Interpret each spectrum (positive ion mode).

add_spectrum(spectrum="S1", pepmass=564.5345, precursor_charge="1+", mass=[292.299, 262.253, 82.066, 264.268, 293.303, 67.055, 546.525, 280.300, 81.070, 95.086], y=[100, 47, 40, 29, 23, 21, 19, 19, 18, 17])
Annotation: Neutral losses: H2O to 546.525. Assigned ions: 546.525 C36H68NO2+, 292.299 C20H38N+, 264.268 C18H34N+, 262.253 C18H32N+, 82.066 C5H8N+, 67.055 C5H7+. A weak lead: Cer 36:2;O2, C36H69NO3, [M+H]+. Retention time: 254 s.

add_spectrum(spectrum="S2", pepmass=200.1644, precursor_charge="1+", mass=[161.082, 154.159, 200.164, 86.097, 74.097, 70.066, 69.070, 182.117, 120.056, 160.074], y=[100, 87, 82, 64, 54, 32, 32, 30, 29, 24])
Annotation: Neutral losses: CH2O2 to 154.159. C11H22NO2+; most likely C11H21NO2 as [M+H]+. No structure assigned. Retention time: 263 s.

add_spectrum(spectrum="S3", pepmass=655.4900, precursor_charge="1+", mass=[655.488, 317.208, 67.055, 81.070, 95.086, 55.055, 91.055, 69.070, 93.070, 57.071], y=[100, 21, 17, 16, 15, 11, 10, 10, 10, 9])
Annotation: Fragments: 317.208 C18H30NaO3+, 95.086 C7H11+, 91.055 C7H7+, 81.070 C6H9+, 67.055 C5H7+, 55.055 C4H7+. Ion formula probably C39H68NaO6+. Retention time: 251 s.

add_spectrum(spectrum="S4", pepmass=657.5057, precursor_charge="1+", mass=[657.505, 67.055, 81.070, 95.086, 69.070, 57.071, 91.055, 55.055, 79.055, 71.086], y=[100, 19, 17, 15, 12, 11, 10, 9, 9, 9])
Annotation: Assigned ions: 81.070 C6H9+, 67.055 C5H7+. Ion formula probably C39H70NaO6+. Retention time: 262 s.

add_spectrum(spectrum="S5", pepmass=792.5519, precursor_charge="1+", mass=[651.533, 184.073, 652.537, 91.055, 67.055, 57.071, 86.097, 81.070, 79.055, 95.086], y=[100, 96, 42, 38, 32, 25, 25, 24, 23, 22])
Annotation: Neutral losses: C2H8NO4P to 651.533. Assigned ions: 184.073 C5H15NO4P+, 91.055 C7H7+. Composition C45H79NO8P+; not identified further. Class: Glycerophospholipids. Retention time: 251 s.

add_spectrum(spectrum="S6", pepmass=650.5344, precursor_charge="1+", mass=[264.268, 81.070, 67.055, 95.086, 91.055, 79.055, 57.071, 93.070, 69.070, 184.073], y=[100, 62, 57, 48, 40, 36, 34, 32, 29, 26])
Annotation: Fragment formulas: 264.268 C18H34N+, 81.070 C6H9+, 67.055 C5H7+. Ion formula probably C39H72NO6+. Retention time: 249 s.

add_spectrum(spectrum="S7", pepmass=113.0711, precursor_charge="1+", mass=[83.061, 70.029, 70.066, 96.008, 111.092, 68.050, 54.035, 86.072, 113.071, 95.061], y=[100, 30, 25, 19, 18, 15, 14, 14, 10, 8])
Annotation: Neutral losses: CH2O to 83.061, HNCO to 70.066, CH3NO to 68.050. Assigned ions: 83.061 C4H7N2+, 70.029 C3H4NO+. C5H9N2O+; most likely C5H8N2O as [M+H]+. No structure assigned. Retention time: 264 s.

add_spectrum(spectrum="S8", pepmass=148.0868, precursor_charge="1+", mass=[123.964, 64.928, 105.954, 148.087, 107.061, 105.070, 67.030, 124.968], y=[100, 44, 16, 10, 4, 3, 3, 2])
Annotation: Ion formula probably C8H10N3+. Some main peaks are unassigned, so the spectrum may be mixed. Retention time: 261 s.

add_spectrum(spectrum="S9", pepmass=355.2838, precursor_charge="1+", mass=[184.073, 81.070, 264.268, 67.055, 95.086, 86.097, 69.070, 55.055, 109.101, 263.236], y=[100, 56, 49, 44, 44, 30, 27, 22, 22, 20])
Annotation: Low-mass fragments fit 109.101 C8H13+, 95.086 C7H11+, 86.097 C5H12N+, 81.070 C6H9+, 69.070 C5H9+, 67.055 C5H7+, 55.055 C4H7+. No confident formula. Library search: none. Retention time: 259 s.

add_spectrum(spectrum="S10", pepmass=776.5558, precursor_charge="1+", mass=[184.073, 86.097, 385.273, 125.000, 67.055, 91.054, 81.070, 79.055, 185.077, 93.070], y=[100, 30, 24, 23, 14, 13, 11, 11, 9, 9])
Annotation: Main product ions: 385.273 C18H42O6P+, 184.073 C5H15NO4P+, 125.000 C2H6O4P+, 86.097 C5H12N+. Ion formula probably C45H79NO7P+. Class: Glycerophospholipids. Retention time: 267 s.

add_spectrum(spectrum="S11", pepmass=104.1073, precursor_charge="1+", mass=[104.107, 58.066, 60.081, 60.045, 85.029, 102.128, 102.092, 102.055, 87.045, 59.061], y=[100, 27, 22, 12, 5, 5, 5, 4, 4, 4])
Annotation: Neutral losses: C2H6O to 58.066. Fragment formulas: 60.081 C3H10N+, 58.066 C3H8N+. Ion formula probably C5H14NO+. Possibly formed in the source. Retention time: 260 s.

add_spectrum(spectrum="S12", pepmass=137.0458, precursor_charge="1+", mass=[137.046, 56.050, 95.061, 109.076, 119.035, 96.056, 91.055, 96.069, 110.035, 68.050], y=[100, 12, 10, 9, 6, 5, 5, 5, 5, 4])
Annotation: Neutral losses: H2O to 119.035, HCN to 110.035. Fragment formulas: 119.035 C5H3N4+, 110.035 C4H4N3O+. C5H5N4O+; most likely C5H4N4O as [M+H]+. No structure assigned. Retention time: 264 s.

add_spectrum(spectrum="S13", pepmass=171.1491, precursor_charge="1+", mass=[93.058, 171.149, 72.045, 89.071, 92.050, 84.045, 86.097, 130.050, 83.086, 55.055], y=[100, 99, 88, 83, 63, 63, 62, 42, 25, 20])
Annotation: Peaks explained: 92.050 C6H6N+, 89.071 C3H9N2O+, 72.045 C3H6NO+. C9H19N2O+; most likely C9H18N2O as [M+H]+. No structure assigned. Retention time: 259 s.
Ranked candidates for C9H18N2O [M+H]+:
3-Cyclohexyl-1,1-dimethylurea, CN(C)C(=O)NC1CCCCC1 (35%)
something else (65%)

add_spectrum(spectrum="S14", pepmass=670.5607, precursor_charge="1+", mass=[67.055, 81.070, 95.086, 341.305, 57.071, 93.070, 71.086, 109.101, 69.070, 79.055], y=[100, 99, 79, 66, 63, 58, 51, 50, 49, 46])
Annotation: Fragments: 341.305 C21H41O3+, 95.086 C7H11+, 93.070 C7H9+, 81.070 C6H9+, 67.055 C5H7+, 57.071 C4H9+. Ion formula probably C39H76NO7+. Retention time: 254 s.

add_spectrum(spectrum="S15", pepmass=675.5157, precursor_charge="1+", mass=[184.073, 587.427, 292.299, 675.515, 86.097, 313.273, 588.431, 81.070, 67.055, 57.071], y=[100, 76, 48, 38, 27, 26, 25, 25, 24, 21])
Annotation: Low-mass fragments fit 86.097 C5H12N+, 81.070 C6H9+, 67.055 C5H7+, 57.071 C4H9+. No confident formula. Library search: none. Retention time: 255 s.

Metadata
Source: Mus musculus
Instrument: Q Exactive Plus
Study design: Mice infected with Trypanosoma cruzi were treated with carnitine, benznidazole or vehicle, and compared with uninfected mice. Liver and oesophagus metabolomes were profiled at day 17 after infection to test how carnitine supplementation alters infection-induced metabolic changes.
Treatment: infected, benznidazole
Time: 17 days after infection
Health: acute Chagas disease
Material: oesophagus
Strain: C3H/HeJ
Method: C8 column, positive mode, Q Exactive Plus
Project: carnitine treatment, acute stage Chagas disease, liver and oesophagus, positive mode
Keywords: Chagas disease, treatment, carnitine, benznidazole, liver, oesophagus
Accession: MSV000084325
